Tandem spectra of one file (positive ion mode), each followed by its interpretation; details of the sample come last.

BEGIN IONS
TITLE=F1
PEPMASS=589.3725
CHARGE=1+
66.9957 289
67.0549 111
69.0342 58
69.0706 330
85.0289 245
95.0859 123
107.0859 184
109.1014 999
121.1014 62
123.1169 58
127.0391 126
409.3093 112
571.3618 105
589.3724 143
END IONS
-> Likely formula C34H52O8 ([M+H]+, ion C34H53O8+). Estimated probability 0.70. RT = 657 s.
Peaks:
  589.3724: C34H53O8+ precursor
  127.0391: C6H7O3+
  123.1169: C9H15+
  121.1014: C9H13+
  109.1014: C8H13+
  107.0859: C8H11+
  95.0859: C7H11+
  85.0289: C4H5O2+
  69.0706: C5H9+
  69.0342: C4H5O+
  67.0549: C5H7+

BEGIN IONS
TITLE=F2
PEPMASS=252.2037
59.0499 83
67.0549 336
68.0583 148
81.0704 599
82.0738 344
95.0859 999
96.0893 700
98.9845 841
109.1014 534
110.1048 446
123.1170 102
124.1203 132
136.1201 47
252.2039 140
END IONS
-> Formula: undetermined. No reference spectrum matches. RT = 664 s

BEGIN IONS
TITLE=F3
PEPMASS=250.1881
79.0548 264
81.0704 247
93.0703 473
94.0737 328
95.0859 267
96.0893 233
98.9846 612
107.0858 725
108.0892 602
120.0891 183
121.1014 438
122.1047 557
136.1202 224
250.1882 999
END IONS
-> By mass alone: 95.0859 C7H11+, 81.0704 C6H9+. Formula: undetermined. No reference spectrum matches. RT = 664 s

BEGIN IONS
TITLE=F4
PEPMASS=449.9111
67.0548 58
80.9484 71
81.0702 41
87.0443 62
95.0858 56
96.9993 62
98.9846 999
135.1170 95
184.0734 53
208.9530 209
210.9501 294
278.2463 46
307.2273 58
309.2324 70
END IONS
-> By mass alone: 135.1170 C10H15+, 95.0858 C7H11+, 87.0443 C4H7O2+, 67.0548 C5H7+. Formula: undetermined. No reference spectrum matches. RT = 674 s

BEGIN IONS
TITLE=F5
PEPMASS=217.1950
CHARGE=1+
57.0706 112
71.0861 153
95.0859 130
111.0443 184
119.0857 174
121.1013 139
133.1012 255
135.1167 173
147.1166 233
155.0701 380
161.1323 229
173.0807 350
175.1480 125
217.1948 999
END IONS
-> The ion is C16H25+. Estimated probability 1.00. RT = 677 s.
Peaks:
  217.1948: C16H25+ precursor
  175.1480: C13H19+ (loss of C3H6)
  161.1323: C12H17+ (loss of C4H8)
  147.1166: C11H15+ (loss of C5H10)
  135.1167: C10H15+ (loss of C6H10)
  133.1012: C10H13+ (loss of C6H12)
  121.1013: C9H13+ (loss of C7H12)
  119.0857: C9H11+ (loss of C7H14)
  95.0859: C7H11+
  71.0861: C5H11+
  57.0706: C4H9+

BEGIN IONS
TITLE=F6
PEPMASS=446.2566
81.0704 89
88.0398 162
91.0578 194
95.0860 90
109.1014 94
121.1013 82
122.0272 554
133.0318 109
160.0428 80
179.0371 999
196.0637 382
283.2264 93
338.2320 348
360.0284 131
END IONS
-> Tentative composition C22H40NO6S+. Estimated probability 0.53. RT = 681 s.
Peaks:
  196.0637: C6H14NO4S+
  179.0371: C6H11O4S+
  160.0428: C6H10NO2S+
  133.0318: C5H9O2S+
  122.0272: C3H8NO2S+
  121.1013: C9H13+
  109.1014: C8H13+
  95.0860: C7H11+
  91.0578: C4H11S+
  88.0398: C3H6NO2+
  81.0704: C6H9+

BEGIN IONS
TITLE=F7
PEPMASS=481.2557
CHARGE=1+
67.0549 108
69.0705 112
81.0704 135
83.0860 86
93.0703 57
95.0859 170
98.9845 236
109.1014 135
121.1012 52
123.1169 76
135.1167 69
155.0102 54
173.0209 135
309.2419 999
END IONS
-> The ion is C22H42O9P+. Likely class: Glycerophospholipids. Estimated probability 1.00. RT = 684 s.
Peaks:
  173.0209: C3H10O6P+
  155.0102: C3H8O5P+
  135.1167: C10H15+
  123.1169: C9H15+
  121.1012: C9H13+
  109.1014: C8H13+
  98.9845: H4O4P+
  95.0859: C7H11+
  93.0703: C7H9+
  83.0860: C6H11+
  81.0704: C6H9+
  69.0705: C5H9+
  67.0549: C5H7+

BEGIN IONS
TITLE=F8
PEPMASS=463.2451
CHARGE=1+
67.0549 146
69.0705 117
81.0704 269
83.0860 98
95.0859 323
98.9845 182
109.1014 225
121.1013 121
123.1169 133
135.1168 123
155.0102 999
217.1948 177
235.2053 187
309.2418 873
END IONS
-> Tentative composition C22H40O8P+. Estimated probability 0.56. RT = 687 s.
Peaks:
  235.2053: C16H27O+
  217.1948: C16H25+
  155.0102: C3H8O5P+
  135.1168: C10H15+
  123.1169: C9H15+
  121.1013: C9H13+
  109.1014: C8H13+
  98.9845: H4O4P+
  95.0859: C7H11+
  83.0860: C6H11+
  81.0704: C6H9+
  69.0705: C5H9+
  67.0549: C5H7+

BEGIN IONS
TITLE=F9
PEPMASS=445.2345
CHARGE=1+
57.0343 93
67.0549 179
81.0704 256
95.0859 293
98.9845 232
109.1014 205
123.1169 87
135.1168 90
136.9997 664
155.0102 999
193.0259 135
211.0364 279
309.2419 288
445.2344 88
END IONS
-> By mass alone: 135.1168 C10H15+, 123.1169 C9H15+, 109.1014 C8H13+, 95.0859 C7H11+, 81.0704 C6H9+. Candidate ion formulas, none certain: C27H34NaO4+, score 0.09. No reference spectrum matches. RT = 687 s

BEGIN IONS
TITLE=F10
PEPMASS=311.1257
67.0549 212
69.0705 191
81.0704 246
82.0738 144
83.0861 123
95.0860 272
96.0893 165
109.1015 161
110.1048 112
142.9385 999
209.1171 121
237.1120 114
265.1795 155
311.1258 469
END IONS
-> By mass alone: 109.1015 C8H13+, 95.0860 C7H11+, 83.0861 C6H11+, 81.0704 C6H9+, 69.0705 C5H9+, 67.0549 C5H7+. Formula: undetermined. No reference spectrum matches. RT = 687 s

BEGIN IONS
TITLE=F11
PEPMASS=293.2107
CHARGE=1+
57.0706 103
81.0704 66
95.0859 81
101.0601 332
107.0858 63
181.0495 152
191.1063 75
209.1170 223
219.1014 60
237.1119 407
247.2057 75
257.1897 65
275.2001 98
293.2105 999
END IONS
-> The ion is C18H29O3+. Estimated probability 0.95. RT = 691 s.
Peaks:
  293.2105: C18H29O3+ precursor
  257.1897: C18H25O+ (loss of 2 H2O)
  247.2057: C17H27O+ (loss of CH2O2)
  209.1170: C12H17O3+ (loss of C6H12)
  191.1063: C12H15O2+
  107.0858: C8H11+
  101.0601: C5H9O2+
  95.0859: C7H11+
  81.0704: C6H9+
  57.0706: C4H9+

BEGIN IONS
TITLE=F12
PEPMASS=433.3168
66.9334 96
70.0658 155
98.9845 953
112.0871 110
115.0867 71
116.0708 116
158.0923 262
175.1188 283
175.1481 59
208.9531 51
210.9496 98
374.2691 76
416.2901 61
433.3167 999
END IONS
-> By mass alone: 158.0923 C6H12N3O2+, 116.0708 C5H10NO2+, 115.0867 C5H11N2O+, 112.0871 C5H10N3+, 70.0658 C4H8N+. Often a marker: 70.0658 (proline immonium); isomers are possible. Formula: undetermined. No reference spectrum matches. RT = 694 s

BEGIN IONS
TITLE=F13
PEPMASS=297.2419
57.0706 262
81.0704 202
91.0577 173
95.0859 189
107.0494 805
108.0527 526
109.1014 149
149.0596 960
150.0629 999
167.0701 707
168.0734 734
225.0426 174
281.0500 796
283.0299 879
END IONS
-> Likely formula C18H32O3 ([M+H]+, ion C18H33O3+). Some main peaks are unassigned, so the spectrum may be mixed. RT = 694 s

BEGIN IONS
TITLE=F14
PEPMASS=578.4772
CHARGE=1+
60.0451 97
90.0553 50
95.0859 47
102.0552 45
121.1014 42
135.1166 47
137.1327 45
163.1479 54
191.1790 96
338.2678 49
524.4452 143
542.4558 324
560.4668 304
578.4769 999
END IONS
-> Likely formula C35H63NO5 ([M+H]+, ion C35H64NO5+). Estimated probability 0.97. RT = 697 s.
Peaks:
  578.4769: C35H64NO5+ precursor
  560.4668: C35H62NO4+ (loss of H2O)
  191.1790: C14H23+
  163.1479: C12H19+
  137.1327: C10H17+
  135.1166: C10H15+
  121.1014: C9H13+
  102.0552: C4H8NO2+
  95.0859: C7H11+
  90.0553: C3H8NO2+
  60.0451: C2H6NO+

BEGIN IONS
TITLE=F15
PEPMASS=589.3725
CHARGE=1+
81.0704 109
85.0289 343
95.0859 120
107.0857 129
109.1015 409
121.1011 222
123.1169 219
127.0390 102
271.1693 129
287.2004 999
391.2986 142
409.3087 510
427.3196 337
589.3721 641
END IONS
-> By mass alone: 127.0390 C6H7O3+, 123.1169 C9H15+, 121.1011 C9H13+, 109.1015 C8H13+, 107.0857 C8H11+, 95.0859 C7H11+, 85.0289 C4H5O2+, 81.0704 C6H9+. Formula: undetermined. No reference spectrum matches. RT = 700 s

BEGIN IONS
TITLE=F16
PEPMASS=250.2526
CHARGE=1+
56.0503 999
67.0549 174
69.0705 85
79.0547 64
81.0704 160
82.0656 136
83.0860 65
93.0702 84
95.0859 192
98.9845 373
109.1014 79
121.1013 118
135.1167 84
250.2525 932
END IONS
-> Likely formula C17H31N ([M+H]+, ion C17H32N+). Estimated probability 0.74. RT = 706 s.
Peaks:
  250.2525: C17H32N+ precursor
  135.1167: C10H15+
  121.1013: C9H13+
  109.1014: C8H13+
  95.0859: C7H11+
  93.0702: C7H9+
  83.0860: C6H11+
  82.0656: C5H8N+
  81.0704: C6H9+
  79.0547: C6H7+
  69.0705: C5H9+
  67.0549: C5H7+
  56.0503: C3H6N+

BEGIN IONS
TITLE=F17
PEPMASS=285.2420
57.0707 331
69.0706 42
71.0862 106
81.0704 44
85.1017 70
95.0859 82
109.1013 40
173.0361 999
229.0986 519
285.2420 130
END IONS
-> The ion is C17H33O3+. Some main peaks are unassigned, so the spectrum may be mixed. RT = 709 s

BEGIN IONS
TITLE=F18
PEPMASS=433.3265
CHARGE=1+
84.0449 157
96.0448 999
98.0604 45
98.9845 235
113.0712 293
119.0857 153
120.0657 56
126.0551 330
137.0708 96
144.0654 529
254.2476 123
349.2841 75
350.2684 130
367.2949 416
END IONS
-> Tentative composition C22H45N2O6+. Estimated probability 0.84. RT = 710 s.
Peaks:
  254.2476: C16H32NO+
  144.0654: C6H10NO3+
  137.0708: C7H9N2O+
  126.0551: C6H8NO2+
  120.0657: C4H10NO3+
  119.0857: C9H11+
  113.0712: C5H9N2O+
  98.0604: C5H8NO+
  96.0448: C5H6NO+
  84.0449: C4H6NO+

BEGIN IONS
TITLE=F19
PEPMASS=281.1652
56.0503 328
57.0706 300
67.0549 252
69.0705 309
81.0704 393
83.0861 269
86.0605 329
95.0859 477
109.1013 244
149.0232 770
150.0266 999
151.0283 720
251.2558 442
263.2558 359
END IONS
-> By mass alone: 109.1013 C8H13+, 95.0859 C7H11+, 86.0605 C4H8NO+, 83.0861 C6H11+, 81.0704 C6H9+, 69.0705 C5H9+, 67.0549 C5H7+. Formula: undetermined. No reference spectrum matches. RT = 714 s

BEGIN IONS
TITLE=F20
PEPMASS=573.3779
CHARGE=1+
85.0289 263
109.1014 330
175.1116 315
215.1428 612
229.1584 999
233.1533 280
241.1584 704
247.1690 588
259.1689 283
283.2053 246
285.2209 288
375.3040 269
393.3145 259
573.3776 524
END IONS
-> Likely formula C34H52O7 ([M+H]+, ion C34H53O7+). Estimated probability 0.82. RT = 716 s.
Peaks:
  573.3776: C34H53O7+ precursor
  259.1689: C17H23O2+
  247.1690: C16H23O2+
  241.1584: C17H21O+
  233.1533: C15H21O2+
  229.1584: C16H21O+
  215.1428: C15H19O+
  175.1116: C12H15O+
  109.1014: C8H13+
  85.0289: C4H5O2+

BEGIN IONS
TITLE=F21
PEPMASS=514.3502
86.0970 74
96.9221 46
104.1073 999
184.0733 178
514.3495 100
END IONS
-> By mass alone: 104.1073 C5H14NO+, 86.0970 C5H12N+. Often a marker: 104.1073 (choline); isomers are possible. Candidate ion formulas, none certain: C24H53NO8P+, score 0.25. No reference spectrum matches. RT = 719 s

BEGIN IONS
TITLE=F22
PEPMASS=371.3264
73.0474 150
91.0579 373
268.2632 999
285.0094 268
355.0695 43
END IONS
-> Likely siloxane background ion. This scan alone may not settle the call. Estimated probability 0.93. RT = 720 s

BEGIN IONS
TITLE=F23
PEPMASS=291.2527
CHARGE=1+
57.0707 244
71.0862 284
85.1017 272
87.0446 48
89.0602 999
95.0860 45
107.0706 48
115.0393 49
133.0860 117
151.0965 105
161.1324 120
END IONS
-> [M+H]+ of C16H34O4; a weak lead is 2-[2-(2-decoxyethoxy)ethoxy]ethanol, CCCCCCCCCCOCCOCCOCCO or something close to it. Likely class: Organooxygen compounds. Estimated probability 0.66. RT = 720 s.
Candidates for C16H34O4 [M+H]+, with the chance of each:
  2-[2-(2-decoxyethoxy)ethoxy]ethanol, CCCCCCCCCCOCCOCCOCCO (0.66)
  2-[2-(2-decan-2-yloxyethoxy)ethoxy]ethanol, CCCCCCCCC(C)OCCOCCOCCO (0.07)
  something else (0.27)
Peaks:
  151.0965: C6H15O4+
  107.0706: C4H11O3+
  95.0860: C7H11+
  87.0446: C4H7O2+
  85.1017: C6H13+
  71.0862: C5H11+
  57.0707: C4H9+

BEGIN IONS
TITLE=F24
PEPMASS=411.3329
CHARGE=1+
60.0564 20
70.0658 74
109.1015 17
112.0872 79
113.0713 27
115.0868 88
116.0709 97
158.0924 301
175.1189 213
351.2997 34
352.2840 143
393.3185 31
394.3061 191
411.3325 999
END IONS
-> A weak lead: FA 16:1 amide of arginine, C22H42N4O3, [M+H]+. Estimated probability 0.65. RT = 729 s.
Peaks:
  411.3325: C22H43N4O3+ precursor
  394.3061: C22H40N3O3+ (loss of NH3)
  352.2840: C19H36N4O2+•
  175.1189: C6H15N4O2+
  158.0924: C6H12N3O2+
  116.0709: C5H10NO2+
  115.0868: C5H11N2O+
  113.0713: C5H9N2O+
  112.0872: C5H10N3+
  109.1015: C8H13+
  70.0658: C4H8N+

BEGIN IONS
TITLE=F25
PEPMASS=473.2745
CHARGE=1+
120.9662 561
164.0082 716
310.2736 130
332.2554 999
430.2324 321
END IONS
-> Tentative composition C21H43N2NaO6P+. RT = 730 s

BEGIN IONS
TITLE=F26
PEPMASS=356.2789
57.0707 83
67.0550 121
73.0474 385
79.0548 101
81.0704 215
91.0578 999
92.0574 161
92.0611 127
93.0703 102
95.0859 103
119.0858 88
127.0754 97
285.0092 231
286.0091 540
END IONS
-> Likely formula C20H34O4 ([M+NH4]+, ion C20H38NO4+). Some main peaks are unassigned, so the spectrum may be mixed. RT = 733 s

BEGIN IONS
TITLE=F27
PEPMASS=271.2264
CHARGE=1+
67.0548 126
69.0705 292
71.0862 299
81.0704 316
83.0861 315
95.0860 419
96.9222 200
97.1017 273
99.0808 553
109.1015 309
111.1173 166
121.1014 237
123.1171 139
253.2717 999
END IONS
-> The ion is C16H31O3+. Estimated probability 1.00. RT = 733 s.
Peaks:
  123.1171: C9H15+
  121.1014: C9H13+
  111.1173: C8H15+
  109.1015: C8H13+
  99.0808: C6H11O+
  97.1017: C7H13+
  95.0860: C7H11+
  83.0861: C6H11+
  81.0704: C6H9+
  71.0862: C5H11+
  69.0705: C5H9+
  67.0548: C5H7+

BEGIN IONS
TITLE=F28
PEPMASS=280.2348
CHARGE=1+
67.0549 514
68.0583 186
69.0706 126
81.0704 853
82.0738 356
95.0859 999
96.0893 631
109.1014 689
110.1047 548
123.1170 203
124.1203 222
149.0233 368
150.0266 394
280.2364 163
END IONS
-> Formula: undetermined. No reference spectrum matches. RT = 736 s

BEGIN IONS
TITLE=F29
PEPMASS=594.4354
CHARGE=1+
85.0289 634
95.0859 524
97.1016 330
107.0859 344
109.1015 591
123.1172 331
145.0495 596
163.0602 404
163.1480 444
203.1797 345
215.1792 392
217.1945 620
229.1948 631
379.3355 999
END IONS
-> By mass alone: 163.1480 C12H19+, 163.0602 C6H11O5+, 123.1172 C9H15+, 109.1015 C8H13+, 107.0859 C8H11+, 97.1016 C7H13+, 95.0859 C7H11+, 85.0289 C4H5O2+. Often a marker: 163.0602 (hexose oxonium); isomers are possible. Formula: undetermined. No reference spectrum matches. RT = 740 s

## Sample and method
Source given for the study: Bathymodiolus antarcticus|1684310
Instrument: Q Exactive
Preparation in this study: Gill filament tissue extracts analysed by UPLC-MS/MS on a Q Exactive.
Material: gill filament
Dataset: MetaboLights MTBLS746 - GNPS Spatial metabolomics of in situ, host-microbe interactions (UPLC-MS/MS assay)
